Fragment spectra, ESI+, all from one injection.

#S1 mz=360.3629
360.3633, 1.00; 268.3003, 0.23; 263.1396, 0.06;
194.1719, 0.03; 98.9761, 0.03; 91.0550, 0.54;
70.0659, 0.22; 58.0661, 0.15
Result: [M]+ of C25H46N; a weak lead is Cetalkonium, CCCCCCCCCCCCCCCC[N+](C)(C)Cc1ccccc1 or something close to it. Class: Benzene and substituted derivatives. Retention 1260 s.
Possible structures for C25H46N [M]+ (probability): Cetalkonium, CCCCCCCCCCCCCCCC[N+](C)(C)Cc1ccccc1: 0.68; not listed: 0.32
Peaks: 58.0661 C3H8N+; 70.0659 C4H8N+; 91.0550 C7H7+; 268.3003 C18H38N+ (C7H8 lost); 360.3633 C25H46N+ (precursor)

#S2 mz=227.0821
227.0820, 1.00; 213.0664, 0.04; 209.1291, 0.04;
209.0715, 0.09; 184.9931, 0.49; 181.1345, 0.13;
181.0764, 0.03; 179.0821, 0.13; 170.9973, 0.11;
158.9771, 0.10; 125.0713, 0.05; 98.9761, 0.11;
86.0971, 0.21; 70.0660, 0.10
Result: Ion formula probably C13H11N2O2+. The call may need more than this one scan. Retention 1322 s.

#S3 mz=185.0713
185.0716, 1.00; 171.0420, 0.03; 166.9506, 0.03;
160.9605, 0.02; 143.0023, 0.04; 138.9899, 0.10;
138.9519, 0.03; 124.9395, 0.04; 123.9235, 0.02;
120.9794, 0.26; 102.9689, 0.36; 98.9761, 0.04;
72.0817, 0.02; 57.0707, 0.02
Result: Ion formula C11H9N2O+; adduct and structure open. Possibly formed in the source. Retention 1260 s.

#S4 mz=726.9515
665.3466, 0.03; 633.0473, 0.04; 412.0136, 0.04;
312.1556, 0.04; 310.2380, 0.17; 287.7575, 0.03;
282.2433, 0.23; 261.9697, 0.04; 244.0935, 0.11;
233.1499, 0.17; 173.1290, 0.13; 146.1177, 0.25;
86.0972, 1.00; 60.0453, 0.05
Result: Fragments with one fitting formula: 173.1290 C8H17N2O2+, 146.1177 C7H16NO2+, 86.0972 C5H12N+. Often a marker: 86.0972 (leucine or isoleucine immonium); isomers are possible. Retention 1270 s.

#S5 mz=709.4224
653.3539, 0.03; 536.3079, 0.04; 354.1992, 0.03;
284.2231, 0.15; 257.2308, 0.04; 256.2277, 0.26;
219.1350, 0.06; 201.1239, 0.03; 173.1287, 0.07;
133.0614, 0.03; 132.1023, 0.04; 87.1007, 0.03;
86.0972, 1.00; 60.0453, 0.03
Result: Fragments with one fitting formula: 173.1287 C8H17N2O2+, 86.0972 C5H12N+. Often a marker: 86.0972 (leucine or isoleucine immonium); isomers are possible. Retention 1269 s.

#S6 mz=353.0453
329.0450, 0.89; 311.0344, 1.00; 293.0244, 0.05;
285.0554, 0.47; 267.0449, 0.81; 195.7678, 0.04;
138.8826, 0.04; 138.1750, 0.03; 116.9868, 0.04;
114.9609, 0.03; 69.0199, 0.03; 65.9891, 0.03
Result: Precursor loses C2H2O to 311.0344, C3H2O3 to 267.0449. Candidate ion formulas, none certain: C14H13N2O7S+ 0.10. Retention 1264 s.

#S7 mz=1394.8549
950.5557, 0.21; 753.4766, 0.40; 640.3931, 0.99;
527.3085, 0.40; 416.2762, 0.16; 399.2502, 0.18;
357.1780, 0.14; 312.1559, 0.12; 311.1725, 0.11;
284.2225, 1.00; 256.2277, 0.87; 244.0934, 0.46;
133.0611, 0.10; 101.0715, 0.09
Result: [M+H]+ of C66H115N13O19; a weak lead is Gacamide A, CCCCCCCC(O)CC(=O)NC(CC(C)C)C(=O)NC(CC(=O)O)C(=O)NC(CCC(N)=O)C(=O)NC(C(=O)NC(CC(C)C)C(=O)NC(CCC(N)=O)C(=O)NC1COC(=O)C(C(C)CC)NC(=O)C(CO)NC(=O)C(CC(C)C)NC(=O)C(CC(C)C)NC1=O)C(C)CC or something close to it. Class: Peptidomimetics. Retention 1266 s.
Peaks: 101.0715 C4H9N2O+; 133.0611 C4H9N2O3+; 244.0934 C9H14N3O5+; 256.2277 C15H30NO2+; 284.2225 C16H30NO3+; 311.1725 C14H23N4O4+; 312.1559 C14H22N3O5+; 357.1780 C15H25N4O6+; 399.2502 C20H35N2O6+; 416.2762 C20H38N3O6+

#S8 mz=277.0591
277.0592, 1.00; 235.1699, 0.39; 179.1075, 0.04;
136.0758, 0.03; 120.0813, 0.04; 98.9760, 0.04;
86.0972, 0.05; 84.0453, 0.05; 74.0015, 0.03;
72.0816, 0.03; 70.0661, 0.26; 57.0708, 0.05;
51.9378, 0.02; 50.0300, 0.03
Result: Fragments with one fitting formula: 136.0758 C8H10NO+, 120.0813 C8H10N+, 86.0972 C5H12N+. Retention 1273 s.

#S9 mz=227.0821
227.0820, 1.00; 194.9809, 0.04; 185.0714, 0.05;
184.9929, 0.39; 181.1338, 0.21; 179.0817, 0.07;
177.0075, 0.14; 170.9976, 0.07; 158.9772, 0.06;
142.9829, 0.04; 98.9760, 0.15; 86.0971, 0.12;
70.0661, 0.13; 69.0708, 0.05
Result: Ion formula probably C13H11N2O2+. The call may need more than this one scan. Retention 1362 s.

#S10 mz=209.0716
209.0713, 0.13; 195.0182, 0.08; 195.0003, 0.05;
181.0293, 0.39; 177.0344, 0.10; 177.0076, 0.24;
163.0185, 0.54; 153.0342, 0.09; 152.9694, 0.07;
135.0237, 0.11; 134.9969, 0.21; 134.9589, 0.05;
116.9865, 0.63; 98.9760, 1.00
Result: Ion formula C13H9N2O+; adduct and structure open. This ion alone may not settle the call. Much of the strong signal is not assigned to this ion. Retention 1263 s.

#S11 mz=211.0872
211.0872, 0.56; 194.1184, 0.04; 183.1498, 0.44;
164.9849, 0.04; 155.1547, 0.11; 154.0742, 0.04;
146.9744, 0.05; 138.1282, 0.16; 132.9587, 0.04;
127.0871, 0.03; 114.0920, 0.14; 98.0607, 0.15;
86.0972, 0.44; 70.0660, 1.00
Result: Ion formula probably C13H11N2O+. The call may need more than this one scan. Retention 1276 s.

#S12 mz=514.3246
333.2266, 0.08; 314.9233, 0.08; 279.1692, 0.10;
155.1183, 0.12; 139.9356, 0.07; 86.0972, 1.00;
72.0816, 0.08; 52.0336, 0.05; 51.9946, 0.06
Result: Fragments with one fitting formula: 155.1183 C8H15N2O+, 86.0972 C5H12N+. Often a marker: 86.0972 (leucine or isoleucine immonium); isomers are possible. Candidate ion formulas, none certain: C24H44N5O7+ 0.08. Retention 1257 s.

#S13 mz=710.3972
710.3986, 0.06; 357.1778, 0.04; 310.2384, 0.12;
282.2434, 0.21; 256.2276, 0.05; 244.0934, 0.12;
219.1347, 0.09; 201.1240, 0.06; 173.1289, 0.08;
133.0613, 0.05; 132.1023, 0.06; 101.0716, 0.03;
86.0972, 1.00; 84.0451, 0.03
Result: Fragments with one fitting formula: 173.1289 C8H17N2O2+, 132.1023 C6H14NO2+, 86.0972 C5H12N+. Often a marker: 86.0972 (leucine or isoleucine immonium); isomers are possible. Retention 1262 s.

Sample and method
Source: Pseudomonas fluorescens
Mass spectrometer: Q Exactive
Preparation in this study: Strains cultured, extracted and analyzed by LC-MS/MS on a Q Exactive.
Strain: PgKB31
Data set: Tiny Earth JGI strains Batch 1
